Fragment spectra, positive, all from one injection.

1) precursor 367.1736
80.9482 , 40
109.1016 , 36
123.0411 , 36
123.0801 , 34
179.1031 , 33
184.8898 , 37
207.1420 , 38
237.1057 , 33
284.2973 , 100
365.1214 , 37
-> Best ion formula, uncertain: C17H28NaO7+. This spectrum alone may not be enough to confirm it. Much of the strong signal is not assigned to this ion. Observed at 10.3 min.

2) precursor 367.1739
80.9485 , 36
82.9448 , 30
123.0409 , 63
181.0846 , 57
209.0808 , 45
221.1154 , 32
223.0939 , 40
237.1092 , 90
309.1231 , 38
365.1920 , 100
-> Best ion formula, uncertain: C19H27O7+. Much of the strong signal is not assigned to this ion. Observed at 11.4 min.

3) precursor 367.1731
107.9686 , 54
123.0412 , 100 = C5H8NaO2+
162.9962 , 89
165.0504 , 52
209.0782 , 56 = C9H14NaO4+ (C8H14O3 lost)
223.0935 , 76 = C10H16NaO4+ (C7H12O3 lost)
255.1240 , 47 = C13H19O5+ (C4H9NaO2 lost)
307.1534 , 53
365.1938 , 52
367.1730 , 78 = C17H28NaO7+ (precursor)
-> Best ion formula, uncertain: C17H28NaO7+. This spectrum alone may not be enough to confirm it. Observed at 12.6 min.

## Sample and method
Organism or sample type: Homo sapiens
Instrument: maXis
Study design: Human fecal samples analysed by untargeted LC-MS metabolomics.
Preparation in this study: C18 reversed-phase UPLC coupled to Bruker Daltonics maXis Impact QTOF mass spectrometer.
Material: feces
Method: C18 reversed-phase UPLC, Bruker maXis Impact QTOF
Title: ONR - Human- QTOF
Keywords: human, fecal
MassIVE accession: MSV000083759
